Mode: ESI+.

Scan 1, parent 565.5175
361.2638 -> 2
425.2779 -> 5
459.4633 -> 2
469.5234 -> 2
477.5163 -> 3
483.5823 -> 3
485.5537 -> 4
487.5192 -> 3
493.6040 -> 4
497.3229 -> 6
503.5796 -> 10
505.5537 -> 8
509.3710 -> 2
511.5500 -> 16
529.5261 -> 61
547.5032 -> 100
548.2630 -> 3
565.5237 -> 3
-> Composition C36H69O4+; not identified further. A better scan would help confirm this. tR 16.9 min.

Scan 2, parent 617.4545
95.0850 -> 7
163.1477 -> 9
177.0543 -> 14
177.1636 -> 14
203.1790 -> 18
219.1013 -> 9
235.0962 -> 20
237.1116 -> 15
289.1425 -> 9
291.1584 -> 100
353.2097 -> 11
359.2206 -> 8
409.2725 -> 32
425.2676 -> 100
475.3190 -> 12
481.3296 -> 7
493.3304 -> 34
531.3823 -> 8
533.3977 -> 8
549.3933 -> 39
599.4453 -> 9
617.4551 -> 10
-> Tentative formulas, best first: C41H61O4+, score 0.87. If right, neutral C41H60O4, [M+H]+. Assuming C41H61O4+: assigned ions: 599.4453 C41H59O3+, 549.3933 C36H53O4+, 533.3977 C36H53O3+, 531.3823 C36H51O3+, 493.3304 C32H45O4+, 481.3296 C31H45O4+, 475.3190 C32H43O3+, 425.2676 C27H37O4+, 409.2725 C27H37O3+, 359.2206 C22H31O4+, 353.2097 C23H29O3+, 291.1584 C17H23O4+, 289.1425 C17H21O4+, 237.1116 C13H17O4+, 235.0962 C13H15O4+, 219.1013 C13H15O3+, 203.1790 C15H23+, 177.1636 C13H21+, 177.0543 C10H9O3+, 163.1477 C12H19+, 95.0850 C7H11+. Losses from the precursor: C5H8 to 549.3933. tR 16.5 min.

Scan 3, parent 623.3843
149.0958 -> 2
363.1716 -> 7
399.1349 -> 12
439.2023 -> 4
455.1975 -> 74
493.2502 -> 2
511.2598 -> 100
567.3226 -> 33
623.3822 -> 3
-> Tentative formulas, best first: C38H56O5P+, score 0.34. Losses from the precursor: C4H8 to 567.3226. tR 16.2 min.

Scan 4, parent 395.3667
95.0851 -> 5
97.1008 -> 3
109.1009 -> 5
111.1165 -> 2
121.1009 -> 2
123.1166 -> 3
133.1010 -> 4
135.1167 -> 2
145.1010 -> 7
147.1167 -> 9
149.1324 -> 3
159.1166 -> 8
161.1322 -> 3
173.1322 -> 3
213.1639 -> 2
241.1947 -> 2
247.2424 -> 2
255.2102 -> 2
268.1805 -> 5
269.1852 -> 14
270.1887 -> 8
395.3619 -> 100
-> Fragments with one fitting formula: 173.1322 C13H17+, 161.1322 C12H17+, 159.1166 C12H15+, 149.1324 C11H17+, 147.1167 C11H15+, 145.1010 C11H13+, 135.1167 C10H15+, 133.1010 C10H13+, 123.1166 C9H15+, 121.1009 C9H13+, 111.1165 C8H15+, 109.1009 C8H13+, 97.1008 C7H13+, 95.0851 C7H11+. tR 16.7 min.

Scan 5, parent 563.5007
93.0694 -> 8 (C7H9+)
95.0851 -> 46 (C7H11+)
97.1007 -> 36 (C7H13+)
107.0852 -> 9 (C8H11+)
109.1008 -> 39 (C8H13+)
111.1165 -> 21 (C8H15+)
121.1009 -> 25 (C9H13+)
123.1165 -> 28 (C9H15+)
133.1011 -> 9 (C10H13+)
135.1166 -> 29 (C10H15+)
137.1323 -> 16 (C10H17+)
139.1115 -> 7 (C9H15O+)
147.1167 -> 8 (C11H15+)
149.1323 -> 15 (C11H17+)
151.1478 -> 8 (C11H19+)
163.1478 -> 11 (C12H19+)
219.2100 -> 7 (C16H27+)
237.2211 -> 11 (C16H29O+)
245.2261 -> 8 (C18H29+)
263.2362 -> 7 (C18H31O+)
291.1585 -> 10
563.5032 -> 100 (C36H67O4+ (precursor))
-> Tentative composition C36H67O4+. tR 16.9 min.

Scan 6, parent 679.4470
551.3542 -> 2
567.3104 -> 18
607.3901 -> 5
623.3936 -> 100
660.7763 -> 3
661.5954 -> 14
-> Tentative composition C42H64O5P+. A better scan would help confirm this. Some main peaks are unassigned, so the spectrum may be mixed. tR 16.3 min.

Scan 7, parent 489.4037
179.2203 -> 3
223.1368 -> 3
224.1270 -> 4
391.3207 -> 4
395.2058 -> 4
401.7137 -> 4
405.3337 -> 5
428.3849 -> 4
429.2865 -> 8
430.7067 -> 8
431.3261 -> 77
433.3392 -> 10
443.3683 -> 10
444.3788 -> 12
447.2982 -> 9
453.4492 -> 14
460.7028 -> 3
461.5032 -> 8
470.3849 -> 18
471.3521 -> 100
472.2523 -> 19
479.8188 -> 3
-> Tentative composition C30H53N2O3+. A better scan would help confirm this. tR 16.5 min.

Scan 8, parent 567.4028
95.0848 -> 5 (C7H11+)
97.1011 -> 3
109.1007 -> 5 (C8H13+)
123.1168 -> 3
135.1166 -> 3
167.0335 -> 12 (C8H7O4+)
169.0492 -> 3
203.1792 -> 4
223.0960 -> 45 (C12H15O4+)
239.0910 -> 100 (C12H15O5+)
261.1476 -> 3
277.1438 -> 3
279.1581 -> 7 (C16H23O4+)
289.1429 -> 17 (C17H21O4+)
295.1532 -> 51 (C16H23O5+)
301.1077 -> 6 (C17H17O5+)
307.1533 -> 16 (C17H23O5+)
345.2052 -> 22 (C21H29O4+)
357.2051 -> 4
363.2161 -> 19 (C21H31O5+)
427.2828 -> 5 (C27H39O4+)
499.3406 -> 12 (C31H47O5+)
-> [M+H]+ of C36H54O5; a weak lead is Furoadhyperforin B, CCC(C)C(=O)C12C(=O)C3=C(OC(C(C)(C)O)C3)C(CC=C(C)C)(CC(CC=C(C)C)C1(C)CCC=C(C)C)C2=O or something close to it. Class: Prenol lipids. (p = 0.52). tR 16.5 min.

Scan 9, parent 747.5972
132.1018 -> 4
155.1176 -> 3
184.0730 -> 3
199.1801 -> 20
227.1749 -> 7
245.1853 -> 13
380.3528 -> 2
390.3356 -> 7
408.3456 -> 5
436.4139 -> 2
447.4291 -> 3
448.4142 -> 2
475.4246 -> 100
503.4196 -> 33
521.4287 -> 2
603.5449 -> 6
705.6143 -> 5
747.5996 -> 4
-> Tentative formulas, best first: C41H84N2O7P+, score 0.39; C43H79N4O6+, score 0.10. tR 16.6 min.

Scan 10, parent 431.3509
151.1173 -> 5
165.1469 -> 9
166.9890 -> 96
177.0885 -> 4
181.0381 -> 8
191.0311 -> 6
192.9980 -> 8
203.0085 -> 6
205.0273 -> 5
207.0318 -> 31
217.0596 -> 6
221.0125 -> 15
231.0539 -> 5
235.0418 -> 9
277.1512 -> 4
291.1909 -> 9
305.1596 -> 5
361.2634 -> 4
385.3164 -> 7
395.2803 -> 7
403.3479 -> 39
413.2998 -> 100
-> Tentative composition C28H47O3+. A better scan would help confirm this. Some main peaks are unassigned, so the spectrum may be mixed. tR 16.4 min.

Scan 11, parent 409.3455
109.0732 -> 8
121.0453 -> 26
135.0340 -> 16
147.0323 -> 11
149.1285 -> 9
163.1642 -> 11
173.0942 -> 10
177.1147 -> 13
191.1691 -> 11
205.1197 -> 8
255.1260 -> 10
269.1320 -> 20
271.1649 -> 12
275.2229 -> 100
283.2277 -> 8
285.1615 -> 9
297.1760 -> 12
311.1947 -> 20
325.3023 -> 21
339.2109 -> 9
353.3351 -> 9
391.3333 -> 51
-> Composition C29H45O+; not identified further. A better scan would help confirm this. Some main peaks are unassigned, so the spectrum may be mixed. tR 16.4 min.

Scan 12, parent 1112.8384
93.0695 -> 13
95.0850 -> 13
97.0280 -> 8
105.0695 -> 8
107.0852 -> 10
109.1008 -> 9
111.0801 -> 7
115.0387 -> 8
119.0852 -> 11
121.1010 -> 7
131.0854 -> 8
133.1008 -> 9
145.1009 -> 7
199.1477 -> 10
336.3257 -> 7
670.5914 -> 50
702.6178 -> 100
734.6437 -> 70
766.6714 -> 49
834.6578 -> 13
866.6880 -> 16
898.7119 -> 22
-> Fragments with one fitting formula: 145.1009 C11H13+, 133.1008 C10H13+, 131.0854 C10H11+, 121.1010 C9H13+, 119.0852 C9H11+, 115.0387 C5H7O3+, 111.0801 C7H11O+, 109.1008 C8H13+, 107.0852 C8H11+, 105.0695 C8H9+, 97.0280 C5H5O2+, 95.0850 C7H11+, 93.0695 C7H9+. tR 16.7 min.

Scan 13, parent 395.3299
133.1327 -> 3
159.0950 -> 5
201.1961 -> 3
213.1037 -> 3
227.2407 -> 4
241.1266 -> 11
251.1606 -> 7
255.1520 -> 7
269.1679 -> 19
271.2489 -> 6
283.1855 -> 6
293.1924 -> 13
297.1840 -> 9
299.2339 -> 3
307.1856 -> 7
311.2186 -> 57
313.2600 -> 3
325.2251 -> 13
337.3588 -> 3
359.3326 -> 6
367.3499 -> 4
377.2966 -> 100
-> Composition C28H43O+; not identified further. A better scan would help confirm this. Some main peaks are unassigned, so the spectrum may be mixed. tR 16.3 min.

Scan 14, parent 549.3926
95.0852 -> 19 (C7H11+)
97.1008 -> 10 (C7H13+)
109.1009 -> 16 (C8H13+)
121.1010 -> 9 (C9H13+)
123.1167 -> 11 (C9H15+)
135.1166 -> 12 (C10H15+)
191.0702 -> 8 (C11H11O3+)
219.1016 -> 11 (C13H15O3+)
221.0809 -> 9 (C12H13O4+)
235.0964 -> 19 (C13H15O4+)
277.1432 -> 14 (C16H21O4+)
285.1483 -> 12 (C18H21O3+)
289.1431 -> 12 (C17H21O4+)
291.1588 -> 52 (C17H23O4+)
341.2107 -> 23 (C22H29O3+)
345.2057 -> 12 (C21H29O4+)
357.2056 -> 100 (C22H29O4+)
425.2681 -> 34 (C27H37O4+)
481.3318 -> 11 (C31H45O4+)
493.2504 -> 11
493.3310 -> 9 (C32H45O4+)
549.3865 -> 29 (C36H53O4+ (precursor))
-> Tentative composition C36H53O4+. Class: Prenol lipids. (p = 0.79). tR 16.7 min.

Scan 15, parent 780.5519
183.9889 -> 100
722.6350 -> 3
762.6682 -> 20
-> Tentative composition C44H79NO8P+. tR 16.6 min.

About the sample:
Source given for the study: soil microbial community
Instrument: LTQ Orbitrap Velos Pro
This injection: material: arid grassland soil; time: 10 min after wet-up; treatment: rewetting with water to 19% gravimetric water; method: LC-MS/MS positive mode, reversed-phase lipidomics
Data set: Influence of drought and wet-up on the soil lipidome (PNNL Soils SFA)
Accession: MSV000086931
